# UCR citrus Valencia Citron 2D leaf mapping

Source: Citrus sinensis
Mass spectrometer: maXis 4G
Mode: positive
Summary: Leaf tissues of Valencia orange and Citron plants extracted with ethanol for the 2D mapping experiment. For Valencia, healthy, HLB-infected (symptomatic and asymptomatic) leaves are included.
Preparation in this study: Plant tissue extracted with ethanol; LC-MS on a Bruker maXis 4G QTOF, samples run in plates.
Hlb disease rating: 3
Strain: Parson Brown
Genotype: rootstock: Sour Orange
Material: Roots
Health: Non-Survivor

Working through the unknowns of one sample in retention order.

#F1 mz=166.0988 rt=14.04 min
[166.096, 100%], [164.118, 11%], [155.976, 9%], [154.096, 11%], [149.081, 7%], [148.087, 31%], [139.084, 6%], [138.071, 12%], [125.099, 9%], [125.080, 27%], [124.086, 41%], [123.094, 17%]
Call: Tentative composition C8H12N3O+. This scan alone may not settle the call.

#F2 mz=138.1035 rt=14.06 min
[138.102, 100%] [C7H12N3+ precursor], [121.075, 5%] [C7H9N2+ (loss of NH3)], [110.061, 4%], [109.077, 6%] [C6H9N2+ (loss of CH3N)], [83.061, 4%] [C4H7N2+ (loss of C3H5N)], [80.952, 9%]
Call: Likely formula C7H11N3 ([M+H]+, ion C7H12N3+). This scan alone may not settle the call. (p = 0.83).
Structure candidates for C7H11N3 [M+H]+, most likely first: 0.22 8-methyl-2,5-diazabicyclo[4.1.1]octa-2,4-dien-7-amine, CC1C2N=CC=NC1C2N | 0.05 2-(6-methylpyrimidin-4-yl)ethanamine, Cc1cc(CCN)ncn1 | 0.04 (4,6-dimethylpyrimidin-2-yl)methanamine, Cc1cc(C)nc(CN)n1 | 0.69 other

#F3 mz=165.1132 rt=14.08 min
[165.114, 100%] [C8H13N4+ precursor], [147.096, 6%], [136.120, 8%], [125.083, 11%] [C5H9N4+ (loss of C3H4)], [124.086, 21%] [C6H10N3+ (loss of C2H3N)], [123.089, 7%], [123.079, 6%], [107.968, 6%], [106.065, 6%] [C7H8N+ (loss of CH5N3)], [96.041, 4%], [83.060, 8%] [C4H7N2+ (loss of C4H6N2)], [80.946, 4%]
Call: Tentative composition C8H13N4+. (p = 0.73)

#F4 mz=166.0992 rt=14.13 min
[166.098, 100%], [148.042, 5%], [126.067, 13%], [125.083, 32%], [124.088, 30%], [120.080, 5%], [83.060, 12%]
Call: Neutral losses: C2H2O to 124.088. Low-mass fragments fit 83.060 C4H7N2+. No confident formula. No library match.

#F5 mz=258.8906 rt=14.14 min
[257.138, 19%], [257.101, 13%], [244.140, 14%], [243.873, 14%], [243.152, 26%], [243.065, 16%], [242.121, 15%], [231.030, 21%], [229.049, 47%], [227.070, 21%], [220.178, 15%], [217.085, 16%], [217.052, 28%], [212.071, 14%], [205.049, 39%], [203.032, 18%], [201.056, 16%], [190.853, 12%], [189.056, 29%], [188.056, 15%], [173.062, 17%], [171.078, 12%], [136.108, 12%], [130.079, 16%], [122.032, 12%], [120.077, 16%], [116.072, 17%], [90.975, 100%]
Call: Reads as salt cluster ion (CH5O4Cl2Na3K+). This scan alone may not settle the call. (p = 0.94)

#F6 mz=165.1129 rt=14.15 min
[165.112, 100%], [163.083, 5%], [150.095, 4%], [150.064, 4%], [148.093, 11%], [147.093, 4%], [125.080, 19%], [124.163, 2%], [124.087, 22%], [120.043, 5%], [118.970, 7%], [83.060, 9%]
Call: The ion is C8H13N4+. This scan alone may not settle the call.

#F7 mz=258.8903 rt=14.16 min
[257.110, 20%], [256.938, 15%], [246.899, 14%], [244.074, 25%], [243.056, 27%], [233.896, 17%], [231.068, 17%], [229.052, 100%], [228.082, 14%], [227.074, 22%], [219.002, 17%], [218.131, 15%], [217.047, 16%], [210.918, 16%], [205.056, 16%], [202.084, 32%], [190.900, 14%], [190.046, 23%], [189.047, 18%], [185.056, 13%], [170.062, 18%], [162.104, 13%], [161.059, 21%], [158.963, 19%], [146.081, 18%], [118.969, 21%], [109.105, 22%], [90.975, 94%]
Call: Reads as salt cluster ion (CH5O4Cl2Na3K+). This scan alone may not settle the call. (p = 0.94)

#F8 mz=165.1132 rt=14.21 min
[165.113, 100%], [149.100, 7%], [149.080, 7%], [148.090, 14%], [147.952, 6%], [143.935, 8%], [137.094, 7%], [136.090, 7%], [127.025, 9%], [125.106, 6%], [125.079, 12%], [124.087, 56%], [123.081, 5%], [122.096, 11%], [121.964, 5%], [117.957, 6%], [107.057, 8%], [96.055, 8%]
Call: Tentative composition C8H13N4+.
